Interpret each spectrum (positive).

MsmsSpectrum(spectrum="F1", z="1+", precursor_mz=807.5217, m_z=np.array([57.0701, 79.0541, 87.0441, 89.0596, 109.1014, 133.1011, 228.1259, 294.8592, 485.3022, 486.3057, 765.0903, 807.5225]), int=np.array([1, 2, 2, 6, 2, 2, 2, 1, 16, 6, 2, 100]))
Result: Fragments with one fitting formula: 109.1014 C8H13+, 89.0596 C4H9O2+, 87.0441 C4H7O2+, 79.0541 C6H7+, 57.0701 C4H9+. Retention 8.5 min.

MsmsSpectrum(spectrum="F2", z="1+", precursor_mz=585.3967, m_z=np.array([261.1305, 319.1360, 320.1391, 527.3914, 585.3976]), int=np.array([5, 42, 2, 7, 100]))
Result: [M+Na]+ of C30H58O9; probably CCCCCCCCCCCCCCCCCC(=O)OCCOCCOCCOCCOCCOCC(=O)O or a near isomer. Estimated probability 0.71. Retention 8.5 min.
Peak assignments: 585.3976 precursor; 527.3914 C28H56NaO7+ loss of C2H2O2; 319.1360 C12H24NaO8+; 261.1305 C10H22NaO6+
Possible structures for C30H58O9 [M+Na]+ (probability): CCCCCCCCCCCCCCCCCC(=O)OCCOCCOCCOCCOCCOCC(=O)O (71%); something else (29%)

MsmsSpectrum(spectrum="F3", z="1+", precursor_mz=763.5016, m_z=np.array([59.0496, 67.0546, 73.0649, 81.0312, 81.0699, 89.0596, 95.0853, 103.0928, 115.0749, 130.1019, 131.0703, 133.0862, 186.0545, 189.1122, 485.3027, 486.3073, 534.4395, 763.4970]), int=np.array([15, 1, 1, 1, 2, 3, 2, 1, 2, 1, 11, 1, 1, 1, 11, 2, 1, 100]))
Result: Fragments with one fitting formula: 131.0703 C6H11O3+, 95.0853 C7H11+, 89.0596 C4H9O2+, 81.0699 C6H9+, 73.0649 C4H9O+, 67.0546 C5H7+, 59.0496 C3H7O+. Retention 8.5 min.

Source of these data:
Source: Homo sapiens
Mass spectrometer: Q Exactive
Study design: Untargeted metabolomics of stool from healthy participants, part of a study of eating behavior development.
Clinical group: healthy
Extract: ethanol-water (9:1)
Method: C18 RP-UHPLC, Q Exactive, positive mode
Material: stool
Project: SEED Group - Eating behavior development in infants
